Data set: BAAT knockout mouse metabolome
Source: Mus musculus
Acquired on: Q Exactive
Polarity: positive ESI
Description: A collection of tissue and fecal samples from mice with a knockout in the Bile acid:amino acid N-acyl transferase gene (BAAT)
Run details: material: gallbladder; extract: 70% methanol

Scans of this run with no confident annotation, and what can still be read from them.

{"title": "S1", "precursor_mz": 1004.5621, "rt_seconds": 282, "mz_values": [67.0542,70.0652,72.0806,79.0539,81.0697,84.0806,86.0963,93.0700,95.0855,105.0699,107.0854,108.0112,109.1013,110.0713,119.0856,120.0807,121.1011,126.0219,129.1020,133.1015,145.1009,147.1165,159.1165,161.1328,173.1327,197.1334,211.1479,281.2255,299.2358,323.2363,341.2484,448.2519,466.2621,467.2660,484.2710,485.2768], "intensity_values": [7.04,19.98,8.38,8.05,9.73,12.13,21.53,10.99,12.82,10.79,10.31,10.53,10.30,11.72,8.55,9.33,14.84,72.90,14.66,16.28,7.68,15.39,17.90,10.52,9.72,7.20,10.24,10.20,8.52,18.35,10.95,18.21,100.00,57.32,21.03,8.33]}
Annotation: Best ion formula, uncertain: C50H87N2O14S2+. The selected precursor is its M+1 isotope peak.

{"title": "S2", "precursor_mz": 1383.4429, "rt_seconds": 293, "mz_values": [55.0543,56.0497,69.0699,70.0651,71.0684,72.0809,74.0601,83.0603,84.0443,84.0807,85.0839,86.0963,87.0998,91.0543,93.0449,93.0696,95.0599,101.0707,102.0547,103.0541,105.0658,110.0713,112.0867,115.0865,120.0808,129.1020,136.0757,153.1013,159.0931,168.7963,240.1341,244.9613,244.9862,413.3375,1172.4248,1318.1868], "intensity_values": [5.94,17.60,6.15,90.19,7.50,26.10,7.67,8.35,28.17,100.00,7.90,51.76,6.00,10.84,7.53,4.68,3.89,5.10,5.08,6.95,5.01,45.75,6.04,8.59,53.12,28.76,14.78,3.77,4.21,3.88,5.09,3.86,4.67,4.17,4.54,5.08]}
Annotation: Small ions: 136.0757 C8H10NO+, 129.1020 C6H13N2O+, 120.0808 C8H10N+, 115.0865 C5H11N2O+, 112.0867 C5H10N3+, 110.0713 C5H8N3+, 105.0658 C3H9N2O2+, 103.0541 C8H7+, 102.0547 C4H8NO2+, 101.0707 C4H9N2O+, 93.0449 C5H5N2+, 91.0543 C7H7+, 86.0963 C5H12N+, 84.0807 C5H10N+, 84.0443 C4H6NO+, 83.0603 C4H7N2+, 74.0601 C3H8NO+, 72.0809 C4H10N+, 70.0651 C4H8N+, 69.0699 C5H9+, 56.0497 C3H6N+, 55.0543 C4H7+.

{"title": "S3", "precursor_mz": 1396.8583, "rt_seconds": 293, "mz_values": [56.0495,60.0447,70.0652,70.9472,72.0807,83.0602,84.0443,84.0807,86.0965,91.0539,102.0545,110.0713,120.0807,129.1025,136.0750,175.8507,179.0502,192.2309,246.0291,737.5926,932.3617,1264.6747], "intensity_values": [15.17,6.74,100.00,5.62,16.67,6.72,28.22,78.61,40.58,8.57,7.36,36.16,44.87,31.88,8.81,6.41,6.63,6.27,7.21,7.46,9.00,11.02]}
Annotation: Small ions: 129.1025 C6H13N2O+, 120.0807 C8H10N+, 110.0713 C5H8N3+, 102.0545 C4H8NO2+, 91.0539 C7H7+, 86.0965 C5H12N+, 84.0807 C5H10N+, 84.0443 C4H6NO+, 83.0602 C4H7N2+, 72.0807 C4H10N+, 70.0652 C4H8N+, 60.0447 C2H6NO+, 56.0495 C3H6N+.

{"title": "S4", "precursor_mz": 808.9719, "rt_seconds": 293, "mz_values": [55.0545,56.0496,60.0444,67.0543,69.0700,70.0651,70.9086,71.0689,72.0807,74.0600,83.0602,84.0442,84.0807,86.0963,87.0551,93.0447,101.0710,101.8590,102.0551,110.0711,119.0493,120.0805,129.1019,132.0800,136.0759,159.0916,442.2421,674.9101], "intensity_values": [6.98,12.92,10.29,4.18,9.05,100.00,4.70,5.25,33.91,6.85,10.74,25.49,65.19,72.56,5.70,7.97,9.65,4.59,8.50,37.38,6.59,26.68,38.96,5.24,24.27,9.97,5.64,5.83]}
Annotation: Small ions: 159.0916 C10H11N2+, 136.0759 C8H10NO+, 132.0800 C9H10N+, 129.1019 C6H13N2O+, 120.0805 C8H10N+, 110.0711 C5H8N3+, 102.0551 C4H8NO2+, 101.0710 C4H9N2O+, 93.0447 C5H5N2+, 87.0551 C3H7N2O+, 86.0963 C5H12N+, 84.0807 C5H10N+, 84.0442 C4H6NO+, 83.0602 C4H7N2+, 74.0600 C3H8NO+, 72.0807 C4H10N+, 70.0651 C4H8N+, 69.0700 C5H9+, 60.0444 C2H6NO+, 56.0496 C3H6N+, 55.0545 C4H7+.

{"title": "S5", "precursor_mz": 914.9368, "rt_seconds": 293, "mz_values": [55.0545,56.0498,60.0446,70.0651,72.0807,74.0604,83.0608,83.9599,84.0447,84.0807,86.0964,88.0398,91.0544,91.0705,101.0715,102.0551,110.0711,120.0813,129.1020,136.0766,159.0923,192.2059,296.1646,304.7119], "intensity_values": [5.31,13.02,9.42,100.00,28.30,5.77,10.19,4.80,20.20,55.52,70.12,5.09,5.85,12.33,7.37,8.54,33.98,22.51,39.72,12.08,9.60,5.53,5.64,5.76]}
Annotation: Small ions: 129.1020 C6H13N2O+, 120.0813 C8H10N+, 110.0711 C5H8N3+, 102.0551 C4H8NO2+, 101.0715 C4H9N2O+, 91.0544 C7H7+, 88.0398 C3H6NO2+, 86.0964 C5H12N+, 84.0807 C5H10N+, 84.0447 C4H6NO+, 83.0608 C4H7N2+, 74.0604 C3H8NO+, 72.0807 C4H10N+, 70.0651 C4H8N+, 60.0446 C2H6NO+, 56.0498 C3H6N+, 55.0545 C4H7+.

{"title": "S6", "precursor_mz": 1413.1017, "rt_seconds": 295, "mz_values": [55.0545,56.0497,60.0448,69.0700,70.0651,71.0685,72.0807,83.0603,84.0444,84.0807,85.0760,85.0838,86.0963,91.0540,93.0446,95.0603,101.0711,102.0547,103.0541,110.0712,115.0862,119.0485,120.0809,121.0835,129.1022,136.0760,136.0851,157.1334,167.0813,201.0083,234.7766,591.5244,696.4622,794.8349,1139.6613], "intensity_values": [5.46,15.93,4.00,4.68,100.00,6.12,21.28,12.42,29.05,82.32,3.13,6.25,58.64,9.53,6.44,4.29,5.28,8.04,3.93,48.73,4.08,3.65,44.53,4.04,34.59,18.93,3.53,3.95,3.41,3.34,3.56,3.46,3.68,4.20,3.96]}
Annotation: Small ions: 136.0760 C8H10NO+, 129.1022 C6H13N2O+, 120.0809 C8H10N+, 110.0712 C5H8N3+, 102.0547 C4H8NO2+, 101.0711 C4H9N2O+, 93.0446 C5H5N2+, 91.0540 C7H7+, 86.0963 C5H12N+, 84.0807 C5H10N+, 84.0444 C4H6NO+, 83.0603 C4H7N2+, 72.0807 C4H10N+, 70.0651 C4H8N+, 56.0497 C3H6N+, 55.0545 C4H7+.

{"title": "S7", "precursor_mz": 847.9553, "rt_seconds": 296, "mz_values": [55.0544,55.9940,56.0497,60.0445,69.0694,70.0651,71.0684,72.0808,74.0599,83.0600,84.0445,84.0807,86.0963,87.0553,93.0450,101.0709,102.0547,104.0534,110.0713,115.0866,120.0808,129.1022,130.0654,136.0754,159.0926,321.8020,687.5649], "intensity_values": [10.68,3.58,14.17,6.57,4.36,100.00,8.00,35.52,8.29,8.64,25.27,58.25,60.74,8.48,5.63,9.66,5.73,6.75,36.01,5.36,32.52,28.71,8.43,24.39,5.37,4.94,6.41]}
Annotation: Small ions: 136.0754 C8H10NO+, 130.0654 C9H8N+, 129.1022 C6H13N2O+, 120.0808 C8H10N+, 115.0866 C5H11N2O+, 110.0713 C5H8N3+, 102.0547 C4H8NO2+, 101.0709 C4H9N2O+, 93.0450 C5H5N2+, 87.0553 C3H7N2O+, 86.0963 C5H12N+, 84.0807 C5H10N+, 84.0445 C4H6NO+, 83.0600 C4H7N2+, 74.0599 C3H8NO+, 72.0808 C4H10N+, 70.0651 C4H8N+, 60.0445 C2H6NO+, 56.0497 C3H6N+, 55.0544 C4H7+.

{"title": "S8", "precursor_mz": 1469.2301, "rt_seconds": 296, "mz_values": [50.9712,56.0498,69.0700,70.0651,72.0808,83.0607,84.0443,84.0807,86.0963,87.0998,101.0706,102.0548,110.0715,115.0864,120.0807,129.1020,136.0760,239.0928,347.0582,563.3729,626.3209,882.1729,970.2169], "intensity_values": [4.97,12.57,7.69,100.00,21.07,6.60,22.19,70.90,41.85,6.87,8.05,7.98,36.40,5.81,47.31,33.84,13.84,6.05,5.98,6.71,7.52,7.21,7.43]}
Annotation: Small ions: 136.0760 C8H10NO+, 129.1020 C6H13N2O+, 120.0807 C8H10N+, 115.0864 C5H11N2O+, 110.0715 C5H8N3+, 102.0548 C4H8NO2+, 101.0706 C4H9N2O+, 86.0963 C5H12N+, 84.0807 C5H10N+, 84.0443 C4H6NO+, 83.0607 C4H7N2+, 72.0808 C4H10N+, 70.0651 C4H8N+, 69.0700 C5H9+, 56.0498 C3H6N+.

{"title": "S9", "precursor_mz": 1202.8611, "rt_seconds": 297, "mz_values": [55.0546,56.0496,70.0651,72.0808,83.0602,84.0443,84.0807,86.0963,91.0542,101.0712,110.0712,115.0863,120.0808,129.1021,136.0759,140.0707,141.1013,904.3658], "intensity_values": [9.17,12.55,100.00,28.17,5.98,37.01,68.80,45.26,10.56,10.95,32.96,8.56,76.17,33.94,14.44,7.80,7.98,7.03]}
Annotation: Small ions: 140.0707 C7H10NO2+, 136.0759 C8H10NO+, 129.1021 C6H13N2O+, 120.0808 C8H10N+, 115.0863 C5H11N2O+, 110.0712 C5H8N3+, 101.0712 C4H9N2O+, 91.0542 C7H7+, 86.0963 C5H12N+, 84.0807 C5H10N+, 84.0443 C4H6NO+, 83.0602 C4H7N2+, 72.0808 C4H10N+, 70.0651 C4H8N+, 56.0496 C3H6N+, 55.0546 C4H7+.

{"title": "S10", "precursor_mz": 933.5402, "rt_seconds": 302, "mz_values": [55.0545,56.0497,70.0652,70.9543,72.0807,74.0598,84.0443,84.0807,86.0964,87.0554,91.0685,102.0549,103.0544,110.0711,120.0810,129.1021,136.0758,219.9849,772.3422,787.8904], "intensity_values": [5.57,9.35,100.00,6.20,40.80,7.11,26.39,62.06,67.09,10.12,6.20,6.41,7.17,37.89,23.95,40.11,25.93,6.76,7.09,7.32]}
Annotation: Small ions: 136.0758 C8H10NO+, 129.1021 C6H13N2O+, 120.0810 C8H10N+, 110.0711 C5H8N3+, 103.0544 C8H7+, 102.0549 C4H8NO2+, 87.0554 C3H7N2O+, 86.0964 C5H12N+, 84.0807 C5H10N+, 84.0443 C4H6NO+, 74.0598 C3H8NO+, 72.0807 C4H10N+, 70.0652 C4H8N+, 56.0497 C3H6N+, 55.0545 C4H7+.

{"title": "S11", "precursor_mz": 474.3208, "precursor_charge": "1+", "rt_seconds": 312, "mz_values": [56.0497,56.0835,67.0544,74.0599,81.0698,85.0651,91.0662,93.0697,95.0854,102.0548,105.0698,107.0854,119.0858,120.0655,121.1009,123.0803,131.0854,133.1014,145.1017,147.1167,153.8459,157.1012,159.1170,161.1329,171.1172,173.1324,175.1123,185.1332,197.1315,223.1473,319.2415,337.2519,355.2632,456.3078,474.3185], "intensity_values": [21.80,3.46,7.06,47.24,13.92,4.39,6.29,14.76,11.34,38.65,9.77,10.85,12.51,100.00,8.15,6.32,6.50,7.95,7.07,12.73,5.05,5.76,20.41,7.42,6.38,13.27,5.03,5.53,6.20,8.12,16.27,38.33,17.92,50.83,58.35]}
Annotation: C28H44NO5+; most likely C28H47NO7 as [M+H-2H2O]+. No structure assigned. Likely class: Steroids and steroid derivatives.
Candidates, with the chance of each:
- Thr-bMCA, CC(O)C(NC(=O)CCC(C)C1CCC2C3C(O)C(O)C4CC(O)CCC4(C)C3CCC12C)C(=O)O as [M+H-2H2O]+ (in silico): 0.18
- 7-oxothreoninolithocholic acid, CC(O)C(NC(=O)CCC(C)C1CCC2C3C(=O)CC4CC(O)CCC4(C)C3CCC12C)C(=O)O as [M+H-H2O]+: 0.05
- not listed: 0.77
Assigned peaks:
- 56.0497 C3H6N+
- 67.0544 C5H7+
- 74.0599 C3H8NO+
- 81.0698 C6H9+
- 85.0651 C5H9O+
- 93.0697 C7H9+
- 95.0854 C7H11+
- 102.0548 C4H8NO2+
- 105.0698 C8H9+
- 107.0854 C8H11+
- 119.0858 C9H11+
- 120.0655 C4H10NO3+
- 121.1009 C9H13+
- 123.0803 C8H11O+
- 131.0854 C10H11+
- 133.1014 C10H13+
- 145.1017 C11H13+
- 147.1167 C11H15+
- 157.1012 C12H13+
- 159.1170 C12H15+
- 161.1329 C12H17+
- 171.1172 C13H15+
- 173.1324 C13H17+
- 175.1123 C12H15O+
- 185.1332 C14H17+
- 197.1315 C15H17+
- 223.1473 C17H19+
- 337.2519 C24H33O+
- 355.2632 C24H35O2+
- 474.3185 C28H44NO5+ (precursor)

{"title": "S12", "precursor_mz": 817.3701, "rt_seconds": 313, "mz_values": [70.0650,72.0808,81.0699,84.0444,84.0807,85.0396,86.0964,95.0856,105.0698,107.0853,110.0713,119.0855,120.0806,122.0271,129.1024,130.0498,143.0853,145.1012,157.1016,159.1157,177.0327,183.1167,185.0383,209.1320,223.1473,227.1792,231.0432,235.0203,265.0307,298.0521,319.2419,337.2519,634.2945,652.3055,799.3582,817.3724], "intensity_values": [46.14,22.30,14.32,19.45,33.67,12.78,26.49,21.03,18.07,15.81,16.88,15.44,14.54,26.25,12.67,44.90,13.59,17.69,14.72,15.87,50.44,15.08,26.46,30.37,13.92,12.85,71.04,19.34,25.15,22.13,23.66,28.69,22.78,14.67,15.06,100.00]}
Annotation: Mass differences fit H2O to 799.3582. Small ions: 157.1016 C12H13+, 145.1012 C11H13+, 143.0853 C11H11+, 130.0498 C5H8NO3+, 129.1024 C6H13N2O+, 120.0806 C8H10N+, 119.0855 C9H11+, 110.0713 C5H8N3+, 107.0853 C8H11+, 105.0698 C8H9+, 95.0856 C7H11+, 86.0964 C5H12N+, 85.0396 C3H5N2O+, 84.0807 C5H10N+, 84.0444 C4H6NO+, 81.0699 C6H9+, 72.0808 C4H10N+, 70.0650 C4H8N+.

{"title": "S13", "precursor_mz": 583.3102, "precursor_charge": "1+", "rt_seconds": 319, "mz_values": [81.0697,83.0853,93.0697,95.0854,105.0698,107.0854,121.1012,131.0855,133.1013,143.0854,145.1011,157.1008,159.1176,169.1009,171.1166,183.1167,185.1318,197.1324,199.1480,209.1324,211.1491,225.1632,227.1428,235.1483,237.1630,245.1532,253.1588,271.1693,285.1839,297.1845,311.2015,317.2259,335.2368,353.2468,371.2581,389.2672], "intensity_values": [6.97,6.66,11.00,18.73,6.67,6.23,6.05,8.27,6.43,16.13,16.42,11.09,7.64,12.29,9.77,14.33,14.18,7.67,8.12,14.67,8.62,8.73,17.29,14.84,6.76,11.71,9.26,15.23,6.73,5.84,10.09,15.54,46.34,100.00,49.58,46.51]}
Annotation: C30H47O11+; most likely C30H46O11 as [M+H]+. No structure assigned. Likely class: Steroids and steroid derivatives.
Assigned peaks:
- 81.0697 C6H9+
- 83.0853 C6H11+
- 93.0697 C7H9+
- 95.0854 C7H11+
- 105.0698 C8H9+
- 107.0854 C8H11+
- 121.1012 C9H13+
- 131.0855 C10H11+
- 133.1013 C10H13+
- 143.0854 C11H11+
- 145.1011 C11H13+
- 157.1008 C12H13+
- 159.1176 C12H15+
- 169.1009 C13H13+
- 171.1166 C13H15+
- 183.1167 C14H15+
- 185.1318 C14H17+
- 197.1324 C15H17+
- 199.1480 C15H19+
- 209.1324 C16H17+
- 225.1632 C17H21+
- 227.1428 C16H19O+
- 235.1483 C18H19+
- 237.1630 C18H21+
- 245.1532 C16H21O2+
- 253.1588 C18H21O+
- 271.1693 C18H23O2+
- 285.1839 C19H25O2+
- 297.1845 C20H25O2+
- 311.2015 C21H27O2+
- 317.2259 C24H29+
- 353.2468 C24H33O2+
- 371.2581 C24H35O3+
- 389.2672 C24H37O4+

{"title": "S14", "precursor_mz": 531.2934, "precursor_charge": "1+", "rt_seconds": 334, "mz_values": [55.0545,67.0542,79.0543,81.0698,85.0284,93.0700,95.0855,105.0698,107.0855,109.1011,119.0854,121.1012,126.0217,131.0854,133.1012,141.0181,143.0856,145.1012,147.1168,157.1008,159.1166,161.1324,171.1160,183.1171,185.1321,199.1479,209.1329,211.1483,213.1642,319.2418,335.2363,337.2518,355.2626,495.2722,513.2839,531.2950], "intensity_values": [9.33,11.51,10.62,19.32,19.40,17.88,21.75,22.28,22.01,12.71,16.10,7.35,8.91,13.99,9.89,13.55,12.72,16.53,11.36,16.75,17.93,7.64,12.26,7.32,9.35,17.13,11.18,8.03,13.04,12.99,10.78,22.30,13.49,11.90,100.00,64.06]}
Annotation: C30H43O8+; most likely C30H46O10 as [M+H-2H2O]+. No structure assigned. Likely class: Steroids and steroid derivatives.
Assigned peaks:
- 55.0545 C4H7+
- 67.0542 C5H7+
- 79.0543 C6H7+
- 81.0698 C6H9+
- 85.0284 C4H5O2+
- 93.0700 C7H9+
- 95.0855 C7H11+
- 105.0698 C8H9+
- 107.0855 C8H11+
- 109.1011 C8H13+
- 119.0854 C9H11+
- 121.1012 C9H13+
- 131.0854 C10H11+
- 133.1012 C10H13+
- 141.0181 C6H5O4+
- 143.0856 C11H11+
- 145.1012 C11H13+
- 147.1168 C11H15+
- 157.1008 C12H13+
- 159.1166 C12H15+
- 161.1324 C12H17+
- 171.1160 C13H15+
- 183.1171 C14H15+
- 185.1321 C14H17+
- 199.1479 C15H19+
- 209.1329 C16H17+
- 211.1483 C16H19+
- 213.1642 C16H21+
- 319.2418 C24H31+
- 335.2363 C24H31O+
- 337.2518 C24H33O+
- 355.2626 C24H35O2+
- 495.2722 C30H39O6+ loss of 2 H2O
- 513.2839 C30H41O7+ loss of H2O
- 531.2950 C30H43O8+ (precursor)

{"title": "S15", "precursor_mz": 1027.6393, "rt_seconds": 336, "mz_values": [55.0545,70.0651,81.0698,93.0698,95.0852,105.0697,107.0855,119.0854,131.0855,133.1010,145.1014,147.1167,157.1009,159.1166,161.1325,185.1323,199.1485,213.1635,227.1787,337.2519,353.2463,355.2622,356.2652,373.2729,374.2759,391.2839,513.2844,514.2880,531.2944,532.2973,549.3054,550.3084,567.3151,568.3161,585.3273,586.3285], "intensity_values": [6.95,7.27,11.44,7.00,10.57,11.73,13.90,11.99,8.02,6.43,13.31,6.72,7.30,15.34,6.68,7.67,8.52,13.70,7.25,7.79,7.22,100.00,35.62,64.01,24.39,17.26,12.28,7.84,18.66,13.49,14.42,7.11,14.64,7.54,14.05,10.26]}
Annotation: Small ions: 161.1325 C12H17+, 159.1166 C12H15+, 157.1009 C12H13+, 147.1167 C11H15+, 145.1014 C11H13+, 133.1010 C10H13+, 131.0855 C10H11+, 119.0854 C9H11+, 107.0855 C8H11+, 105.0697 C8H9+, 95.0852 C7H11+, 93.0698 C7H9+, 81.0698 C6H9+, 70.0651 C4H8N+, 55.0545 C4H7+.

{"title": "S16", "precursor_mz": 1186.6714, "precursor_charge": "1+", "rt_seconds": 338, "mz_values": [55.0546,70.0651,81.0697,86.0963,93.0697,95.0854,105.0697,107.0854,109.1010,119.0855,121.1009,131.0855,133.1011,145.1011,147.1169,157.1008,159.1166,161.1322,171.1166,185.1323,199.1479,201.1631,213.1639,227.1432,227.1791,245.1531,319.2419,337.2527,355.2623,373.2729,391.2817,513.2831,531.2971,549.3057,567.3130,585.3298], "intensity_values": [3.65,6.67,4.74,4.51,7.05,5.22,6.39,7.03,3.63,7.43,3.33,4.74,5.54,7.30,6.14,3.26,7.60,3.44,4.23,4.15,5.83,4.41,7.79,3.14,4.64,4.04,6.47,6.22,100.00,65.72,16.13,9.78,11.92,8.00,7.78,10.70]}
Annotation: [2M+NH4]+ of C30H48O11; a weak lead is hyocholoyl-24-O-(beta-glucuronate), CC(CCC(=O)OC1OC(C(=O)O)C(O)C(O)C1O)C1CCC2C3C(O)C(O)C4CC(O)CCC4(C)C3CCC12C or something close to it. Another ion of the same compound would help confirm this.
Assigned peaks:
- 70.0651 C4H8N+
- 81.0697 C6H9+
- 86.0963 C5H12N+
- 93.0697 C7H9+
- 95.0854 C7H11+
- 105.0697 C8H9+
- 107.0854 C8H11+
- 119.0855 C9H11+
- 131.0855 C10H11+
- 133.1011 C10H13+
- 145.1011 C11H13+
- 147.1169 C11H15+
- 159.1166 C12H15+
- 171.1166 C13H15+
- 185.1323 C14H17+
- 199.1479 C15H19+
- 201.1631 C15H21+
- 213.1639 C16H21+
- 227.1791 C17H23+
- 245.1531 C16H21O2+
- 319.2419 C24H31+
- 337.2527 C24H33O+
- 355.2623 C24H35O2+
- 373.2729 C24H37O3+
- 513.2831 C30H41O7+
